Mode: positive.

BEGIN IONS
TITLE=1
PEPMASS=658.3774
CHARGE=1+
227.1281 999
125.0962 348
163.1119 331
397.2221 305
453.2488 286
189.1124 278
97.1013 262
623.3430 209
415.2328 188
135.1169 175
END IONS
Tentative composition C33H56NO12+. This scan alone may not settle the call. It comes off at 5.6 min.
Assigned peaks: 623.3430 = C33H51O11+ | 453.2488 = C24H37O8+ | 415.2328 = C21H35O8+ | 397.2221 = C21H33O7+ | 227.1281 = C12H19O4+ | 189.1124 = C9H17O4+ | 163.1119 = C11H15O+ | 135.1169 = C10H15+ | 125.0962 = C8H13O+ | 97.1013 = C7H13+

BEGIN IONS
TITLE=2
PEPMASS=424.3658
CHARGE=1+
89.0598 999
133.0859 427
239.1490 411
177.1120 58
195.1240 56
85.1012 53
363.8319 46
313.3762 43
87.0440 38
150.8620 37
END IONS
[M+NH4]+ of C22H46O6; probably Laureth-5, CCCCCCCCCCCCOCCOCCOCCOCCOCCO or a near isomer. Likely class: Organooxygen compounds. It comes off at 6.5 min.
Candidates for C22H46O6 [M+NH4]+, with the chance of each: Laureth-5, CCCCCCCCCCCCOCCOCCOCCOCCOCCO (0.79) | other (0.21)
Assigned peaks: 239.1490 = C10H23O6+ | 85.1012 = C6H13+

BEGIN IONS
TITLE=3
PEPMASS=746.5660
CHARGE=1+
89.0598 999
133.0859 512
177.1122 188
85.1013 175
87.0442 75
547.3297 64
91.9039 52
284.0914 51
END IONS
Likely formula C37H76O13 ([M+NH4]+, ion C37H80NO13+). Likely class: Organooxygen compounds. It comes off at 6.7 min.
Candidates for C37H76O13 [M+NH4]+, with the chance of each: CCCCCCCCCCCCCOCCOCCOCCOCCOCCOCCOCCOCCOCCOCCOCCOCCO (0.46) | CC(C)CCCCCCCCCCOCCOCCOCCOCCOCCOCCOCCOCCOCCOCCOCCOCCO (0.04) | other (0.50)
Assigned peaks: 177.1122 = C8H17O4+ | 133.0859 = C6H13O3+ | 89.0598 = C4H9O2+ | 87.0442 = C4H7O2+ | 85.1013 = C6H13+

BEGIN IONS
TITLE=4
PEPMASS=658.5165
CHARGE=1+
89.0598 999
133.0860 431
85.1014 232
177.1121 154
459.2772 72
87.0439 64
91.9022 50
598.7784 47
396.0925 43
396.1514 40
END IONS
Low-mass fragments fit 133.0860 C6H13O3+, 89.0598 C4H9O2+, 87.0439 C4H7O2+, 85.1014 C6H13+. Formula: undetermined. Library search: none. It comes off at 6.8 min.

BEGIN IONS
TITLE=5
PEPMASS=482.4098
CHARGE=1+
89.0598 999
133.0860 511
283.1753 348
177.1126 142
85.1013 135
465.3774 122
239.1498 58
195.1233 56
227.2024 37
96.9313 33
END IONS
Low-mass fragments fit 133.0860 C6H13O3+, 89.0598 C4H9O2+, 85.1013 C6H13+. Formula: undetermined. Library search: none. It comes off at 6.8 min.

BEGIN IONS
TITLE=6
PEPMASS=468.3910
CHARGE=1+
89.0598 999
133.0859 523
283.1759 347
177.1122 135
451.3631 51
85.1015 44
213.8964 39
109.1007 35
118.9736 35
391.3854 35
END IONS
Likely formula C24H50O7 ([M+NH4]+, ion C24H54NO7+). Likely class: Organooxygen compounds. It comes off at 6.5 min.
Candidates for C24H50O7 [M+NH4]+, with the chance of each: Hexaethylene glycol monododecyl ether, CCCCCCCCCCCCOCCOCCOCCOCCOCCOCCO (0.38) | CCCCCCCCCCC(C)OCCOCCOCCOCCOCCOCCO (in silico) (0.05) | other (0.57)
Assigned peaks: 451.3631 = C24H51O7+ | 283.1759 = C12H27O7+ | 85.1015 = C6H13+

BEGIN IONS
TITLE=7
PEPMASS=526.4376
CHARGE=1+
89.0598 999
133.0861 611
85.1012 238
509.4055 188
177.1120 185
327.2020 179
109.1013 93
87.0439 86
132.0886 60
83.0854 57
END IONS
Low-mass fragments fit 133.0861 C6H13O3+, 109.1013 C8H13+, 89.0598 C4H9O2+, 87.0439 C4H7O2+, 85.1012 C6H13+, 83.0854 C6H11+. Formula: undetermined. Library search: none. It comes off at 6.8 min.

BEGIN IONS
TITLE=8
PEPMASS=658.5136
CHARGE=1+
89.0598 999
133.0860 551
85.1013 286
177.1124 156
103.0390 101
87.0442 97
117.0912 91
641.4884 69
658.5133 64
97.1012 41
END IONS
Tentatively C13-Alcohol-10-ethoxylate, CCCCCCCCCCCCCOCCOCCOCCOCCOCCOCCOCCOCCOCCOCCO or a related isomer (C33H68O11, [M+NH4]+). Likely class: Organooxygen compounds. It comes off at 6.6 min.
Candidates for C33H68O11 [M+NH4]+, with the chance of each: C13-Alcohol-10-ethoxylate, CCCCCCCCCCCCCOCCOCCOCCOCCOCCOCCOCCOCCOCCOCCO (0.41) | CC(C)CCCCCCCCCCOCCOCCOCCOCCOCCOCCOCCOCCOCCOCCO (0.05) | other (0.54)
Assigned peaks: 658.5133 = precursor | 177.1124 = C8H17O4+ | 133.0860 = C6H13O3+ | 117.0912 = C6H13O2+ | 103.0390 = C4H7O3+ | 97.1012 = C7H13+ | 89.0598 = C4H9O2+ | 87.0442 = C4H7O2+ | 85.1013 = C6H13+

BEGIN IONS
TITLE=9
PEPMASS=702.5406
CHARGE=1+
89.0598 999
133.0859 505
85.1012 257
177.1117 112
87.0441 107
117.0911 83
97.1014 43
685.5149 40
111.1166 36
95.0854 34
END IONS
Low-mass fragments fit 133.0859 C6H13O3+, 117.0911 C6H13O2+, 89.0598 C4H9O2+, 87.0441 C4H7O2+, 85.1012 C6H13+. Formula: undetermined. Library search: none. It comes off at 6.6 min.

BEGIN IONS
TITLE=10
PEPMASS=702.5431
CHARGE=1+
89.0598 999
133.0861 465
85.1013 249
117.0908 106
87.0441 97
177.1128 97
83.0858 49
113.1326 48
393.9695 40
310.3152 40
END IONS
Low-mass fragments fit 133.0861 C6H13O3+, 117.0908 C6H13O2+, 89.0598 C4H9O2+, 87.0441 C4H7O2+, 85.1013 C6H13+. Formula: undetermined. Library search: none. It comes off at 6.6 min.

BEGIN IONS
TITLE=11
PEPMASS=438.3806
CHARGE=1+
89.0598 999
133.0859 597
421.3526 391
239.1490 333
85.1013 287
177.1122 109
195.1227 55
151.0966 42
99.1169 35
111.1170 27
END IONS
Tentative composition C23H52NO6+. This scan alone may not settle the call. It comes off at 6.6 min.
Candidates for C23H48O6 [M+NH4]+, with the chance of each: 2-[2-[2-[2-(2-tridecoxyethoxy)ethoxy]ethoxy]ethoxy]ethanol, CCCCCCCCCCCCCOCCOCCOCCOCCOCCO (0.19) | other (0.81)
Assigned peaks: 421.3526 = C23H49O6+ | 239.1490 = C10H23O6+ | 195.1227 = C8H19O5+ | 151.0966 = C6H15O4+ | 85.1013 = C6H13+

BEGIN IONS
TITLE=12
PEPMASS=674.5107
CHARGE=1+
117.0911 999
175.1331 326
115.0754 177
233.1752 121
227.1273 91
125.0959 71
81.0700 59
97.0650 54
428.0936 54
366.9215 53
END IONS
Low-mass fragments fit 125.0959 C8H13O+, 117.0911 C6H13O2+, 115.0754 C6H11O2+, 97.0650 C6H9O+, 81.0700 C6H9+. Formula candidates: C39H68N3O6+ (84% of fragment height); C37H73NO7P+ (84% of fragment height). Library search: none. It comes off at 5.2 min.

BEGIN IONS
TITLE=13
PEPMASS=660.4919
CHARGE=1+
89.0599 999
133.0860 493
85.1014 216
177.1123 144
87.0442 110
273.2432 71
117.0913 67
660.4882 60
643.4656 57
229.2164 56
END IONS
Tentatively CCCCCCCCCCOCCOCCOCCOCCOCCOCCOCCOCCOCCOCCOCCO or a related isomer (C32H66O12, [M+NH4]+). Likely class: Organooxygen compounds. It comes off at 5.9 min.
Candidates for C32H66O12 [M+NH4]+, with the chance of each: CCCCCCCCCCOCCOCCOCCOCCOCCOCCOCCOCCOCCOCCOCCO (0.59) | other (0.41)
Assigned peaks: 660.4882 = precursor | 273.2432 = C16H33O3+ | 229.2164 = C14H29O2+ | 177.1123 = C8H17O4+ | 133.0860 = C6H13O3+ | 117.0913 = C6H13O2+ | 89.0599 = C4H9O2+ | 87.0442 = C4H7O2+ | 85.1014 = C6H13+

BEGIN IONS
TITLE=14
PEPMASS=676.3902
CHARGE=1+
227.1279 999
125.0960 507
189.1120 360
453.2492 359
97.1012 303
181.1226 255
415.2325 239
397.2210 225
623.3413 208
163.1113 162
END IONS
Tentative composition C33H58NO13+. This ion alone may not settle the call. It comes off at 5.2 min.
Assigned peaks: 623.3413 = C33H51O11+ | 453.2492 = C24H37O8+ | 415.2325 = C21H35O8+ | 397.2210 = C21H33O7+ | 227.1279 = C12H19O4+ | 189.1120 = C9H17O4+ | 181.1226 = C11H17O2+ | 163.1113 = C11H15O+ | 125.0960 = C8H13O+ | 97.1012 = C7H13+

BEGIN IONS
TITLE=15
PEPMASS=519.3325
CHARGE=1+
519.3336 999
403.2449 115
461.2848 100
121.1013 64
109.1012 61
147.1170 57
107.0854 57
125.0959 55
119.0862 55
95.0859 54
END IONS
Tentative composition C30H47O7+. It comes off at 5.4 min.
Candidates for C30H46O7 [M+H]+, with the chance of each: Cucurbitacin F, CC(C)(O)C=CC(=O)C(C)(O)C1C(O)CC2(C)C3CC=C4C(CC(O)C(O)C4(C)C)C3(C)C(=O)CC12C (0.19) | Cucurbitacin R, CC(C)(O)CCC(=O)C(C)(O)C1C(O)CC2(C)C3CC=C4C(CC(O)C(=O)C4(C)C)C3(C)C(=O)CC12C (0.07) | CC(C)(O)C=CC(=O)C(C)(O)C1C(O)CC2(C)C3CC=C4C(CC(O)C(=O)C4(C)C)C3(C)C(O)CC12C (0.03) | other (0.71)
Assigned peaks: 519.3336 = precursor | 147.1170 = C11H15+ | 125.0959 = C8H13O+ | 121.1013 = C9H13+ | 119.0862 = C9H11+ | 109.1012 = C8H13+ | 107.0854 = C8H11+ | 95.0859 = C7H11+

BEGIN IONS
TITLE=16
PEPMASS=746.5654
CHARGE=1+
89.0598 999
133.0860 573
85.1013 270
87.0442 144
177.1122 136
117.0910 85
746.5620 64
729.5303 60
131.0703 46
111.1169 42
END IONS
Tentatively CCCCCCCCCCCCCOCCOCCOCCOCCOCCOCCOCCOCCOCCOCCOCCOCCO or a related isomer (C37H76O13, [M+NH4]+). It comes off at 6.5 min.
Candidates for C37H76O13 [M+NH4]+, with the chance of each: CCCCCCCCCCCCCOCCOCCOCCOCCOCCOCCOCCOCCOCCOCCOCCOCCO (0.37) | CC(C)CCCCCCCCCCOCCOCCOCCOCCOCCOCCOCCOCCOCCOCCOCCOCCO (0.04) | other (0.59)
Assigned peaks: 746.5620 = precursor | 177.1122 = C8H17O4+ | 133.0860 = C6H13O3+ | 131.0703 = C6H11O3+ | 117.0910 = C6H13O2+ | 111.1169 = C8H15+ | 89.0598 = C4H9O2+ | 87.0442 = C4H7O2+ | 85.1013 = C6H13+

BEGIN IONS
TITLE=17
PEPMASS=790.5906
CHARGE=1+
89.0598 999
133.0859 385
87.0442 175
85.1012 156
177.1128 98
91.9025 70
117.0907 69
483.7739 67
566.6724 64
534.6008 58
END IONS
Likely formula C39H80O14 ([M+NH4]+, ion C39H84NO14+). It comes off at 6.8 min.
Candidates for C39H80O14 [M+NH4]+, with the chance of each: CCCCCCCCCCCCCOCCOCCOCCOCCOCCOCCOCCOCCOCCOCCOCCOCCOCCO (0.45) | CC(C)CCCCCCCCCCOCCOCCOCCOCCOCCOCCOCCOCCOCCOCCOCCOCCOCCO (0.05) | other (0.50)
Assigned peaks: 177.1128 = C8H17O4+ | 133.0859 = C6H13O3+ | 117.0907 = C6H13O2+ | 89.0598 = C4H9O2+ | 87.0442 = C4H7O2+ | 85.1012 = C6H13+

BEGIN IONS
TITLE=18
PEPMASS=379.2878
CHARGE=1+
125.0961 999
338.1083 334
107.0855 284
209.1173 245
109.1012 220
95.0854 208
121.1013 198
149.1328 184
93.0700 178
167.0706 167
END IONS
Low-mass fragments fit 167.0706 C9H11O3+, 149.1328 C11H17+, 125.0961 C8H13O+, 121.1013 C9H13+, 109.1012 C8H13+, 107.0855 C8H11+, 95.0854 C7H11+, 93.0700 C7H9+. Formula: undetermined. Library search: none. It comes off at 5.4 min.

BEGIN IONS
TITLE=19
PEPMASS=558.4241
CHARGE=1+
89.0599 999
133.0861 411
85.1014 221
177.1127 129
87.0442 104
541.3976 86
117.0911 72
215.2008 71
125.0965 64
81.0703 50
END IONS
Tentatively CCCCCCCCCOCCOCCOCCOCCOCCOCCOCCOCCOCCO (C27H56O10, [M+NH4]+). Likely class: Organooxygen compounds. It comes off at 5.6 min.
Candidates for C27H56O10 [M+NH4]+, with the chance of each: CCCCCCCCCOCCOCCOCCOCCOCCOCCOCCOCCOCCO (0.67) | other (0.33)
Assigned peaks: 215.2008 = C13H27O2+ | 177.1127 = C8H17O4+ | 133.0861 = C6H13O3+ | 125.0965 = C8H13O+ | 117.0911 = C6H13O2+ | 89.0599 = C4H9O2+ | 87.0442 = C4H7O2+ | 85.1014 = C6H13+ | 81.0703 = C6H9+

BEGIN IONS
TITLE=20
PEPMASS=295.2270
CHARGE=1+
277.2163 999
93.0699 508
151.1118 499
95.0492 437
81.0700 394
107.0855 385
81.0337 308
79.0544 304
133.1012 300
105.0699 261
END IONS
Likely formula C18H30O3 ([M+H]+, ion C18H31O3+). Likely class: Fatty Acyls. It comes off at 6.2 min.
Assigned peaks: 277.2163 = C18H29O2+ | 151.1118 = C10H15O+ | 133.1012 = C10H13+ | 107.0855 = C8H11+ | 105.0699 = C8H9+ | 95.0492 = C6H7O+ | 93.0699 = C7H9+ | 81.0700 = C6H9+ | 81.0337 = C5H5O+ | 79.0544 = C6H7+

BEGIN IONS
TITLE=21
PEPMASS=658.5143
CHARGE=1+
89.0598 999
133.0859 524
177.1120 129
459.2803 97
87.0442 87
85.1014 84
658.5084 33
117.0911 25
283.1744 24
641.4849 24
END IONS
Low-mass fragments fit 133.0859 C6H13O3+, 89.0598 C4H9O2+, 87.0442 C4H7O2+, 85.1014 C6H13+. Formula: undetermined. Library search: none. It comes off at 6.8 min.

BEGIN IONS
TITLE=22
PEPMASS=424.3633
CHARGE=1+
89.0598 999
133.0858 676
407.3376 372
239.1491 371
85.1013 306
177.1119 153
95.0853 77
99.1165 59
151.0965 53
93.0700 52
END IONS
[M+NH4]+ of C22H46O6; probably Laureth-5, CCCCCCCCCCCCOCCOCCOCCOCCOCCO or a near isomer. Likely class: Organooxygen compounds. It comes off at 6.4 min.
Candidates for C22H46O6 [M+NH4]+, with the chance of each: Laureth-5, CCCCCCCCCCCCOCCOCCOCCOCCOCCO (0.81) | other (0.19)
Assigned peaks: 407.3376 = C22H47O6+ | 239.1491 = C10H23O6+ | 151.0965 = C6H15O4+ | 99.1165 = C7H15+ | 95.0853 = C7H11+ | 93.0700 = C7H9+ | 85.1013 = C6H13+

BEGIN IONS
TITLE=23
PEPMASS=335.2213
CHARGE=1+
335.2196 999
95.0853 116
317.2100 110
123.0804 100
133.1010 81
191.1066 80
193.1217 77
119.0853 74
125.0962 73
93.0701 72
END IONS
Neutral losses: H2O to 317.2100. Low-mass fragments fit 133.1010 C10H13+, 125.0962 C8H13O+, 123.0804 C8H11O+, 119.0853 C9H11+, 95.0853 C7H11+, 93.0701 C7H9+. Formula candidates: C15H32ClN4O2+ (100% of fragment height). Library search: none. It comes off at 5.4 min.

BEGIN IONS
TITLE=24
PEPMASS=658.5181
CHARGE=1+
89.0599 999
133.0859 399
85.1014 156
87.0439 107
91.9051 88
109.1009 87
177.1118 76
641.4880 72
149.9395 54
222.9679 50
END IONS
Low-mass fragments fit 133.0859 C6H13O3+, 109.1009 C8H13+, 89.0599 C4H9O2+, 87.0439 C4H7O2+, 85.1014 C6H13+. Formula: undetermined. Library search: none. It comes off at 6.7 min.

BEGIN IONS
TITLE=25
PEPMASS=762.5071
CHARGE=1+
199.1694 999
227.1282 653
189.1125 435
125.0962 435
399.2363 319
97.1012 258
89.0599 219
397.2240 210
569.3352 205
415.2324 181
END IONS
Low-mass fragments fit 125.0962 C8H13O+, 97.1012 C7H13+, 89.0599 C4H9O2+. Formula: undetermined. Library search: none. It comes off at 5.6 min.

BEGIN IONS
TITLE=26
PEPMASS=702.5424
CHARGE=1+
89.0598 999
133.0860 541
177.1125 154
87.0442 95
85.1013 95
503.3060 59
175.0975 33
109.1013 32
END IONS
Low-mass fragments fit 133.0860 C6H13O3+, 89.0598 C4H9O2+, 87.0442 C4H7O2+, 85.1013 C6H13+. Formula: undetermined. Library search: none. It comes off at 6.7 min.

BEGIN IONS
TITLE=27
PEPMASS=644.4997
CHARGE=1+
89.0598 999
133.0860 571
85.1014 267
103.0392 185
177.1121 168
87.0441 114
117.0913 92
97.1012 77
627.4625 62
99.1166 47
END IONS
Low-mass fragments fit 133.0860 C6H13O3+, 117.0913 C6H13O2+, 103.0392 C4H7O3+, 97.1012 C7H13+, 89.0598 C4H9O2+, 87.0441 C4H7O2+, 85.1014 C6H13+. Formula: undetermined. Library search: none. It comes off at 6.2 min.

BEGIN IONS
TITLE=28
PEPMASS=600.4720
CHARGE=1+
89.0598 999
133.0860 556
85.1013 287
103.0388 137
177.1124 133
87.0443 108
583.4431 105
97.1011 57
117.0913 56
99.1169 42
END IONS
Low-mass fragments fit 133.0860 C6H13O3+, 117.0913 C6H13O2+, 103.0388 C4H7O3+, 97.1011 C7H13+, 89.0598 C4H9O2+, 87.0443 C4H7O2+, 85.1013 C6H13+. Formula: undetermined. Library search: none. It comes off at 6.2 min.

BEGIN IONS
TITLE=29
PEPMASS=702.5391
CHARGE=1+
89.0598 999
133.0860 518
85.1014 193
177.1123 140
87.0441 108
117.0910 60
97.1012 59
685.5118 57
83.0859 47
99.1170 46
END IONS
Likely formula C35H72O12 ([M+NH4]+, ion C35H76NO12+). It comes off at 6.6 min.
Candidates for C35H72O12 [M+NH4]+, with the chance of each: CCCCCCCCCCCCCOCCOCCOCCOCCOCCOCCOCCOCCOCCOCCOCCO (0.47) | CC(C)CCCCCCCCCCOCCOCCOCCOCCOCCOCCOCCOCCOCCOCCOCCO (0.04) | other (0.49)
Assigned peaks: 685.5118 = C35H73O12+ | 177.1123 = C8H17O4+ | 133.0860 = C6H13O3+ | 117.0910 = C6H13O2+ | 99.1170 = C7H15+ | 97.1012 = C7H13+ | 89.0598 = C4H9O2+ | 87.0441 = C4H7O2+ | 85.1014 = C6H13+ | 83.0859 = C6H11+

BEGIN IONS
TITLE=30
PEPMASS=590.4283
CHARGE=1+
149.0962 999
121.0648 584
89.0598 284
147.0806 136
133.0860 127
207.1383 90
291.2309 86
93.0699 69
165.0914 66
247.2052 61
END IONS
Likely formula C31H56O9 ([M+NH4]+, ion C31H60NO9+). It comes off at 6.5 min.
Candidates for C31H56O9 [M+NH4]+, with the chance of each: CCCCCCCCCc1ccc(OCCOCCOCCOCCOCCOCCOCCOCCO)cc1 (0.27) | CCCCCCCCCc1ccccc1OCCOCCOCCOCCOCCOCCOCCOCCO (0.05) | CCCCCCC(C)(C)c1ccc(OCCOCCOCCOCCOCCOCCOCCOCCO)cc1 (0.04) | other (0.64)
Assigned peaks: 247.2052 = C17H27O+ | 207.1383 = C13H19O2+ | 165.0914 = C10H13O2+ | 149.0962 = C10H13O+ | 147.0806 = C10H11O+ | 121.0648 = C8H9O+ | 93.0699 = C7H9+

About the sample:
Study organism: Homo sapiens
Instrument: Q Exactive
Material: surface swab
Setting: house
Extract: ethanol
Dataset: Homechem LCMS data
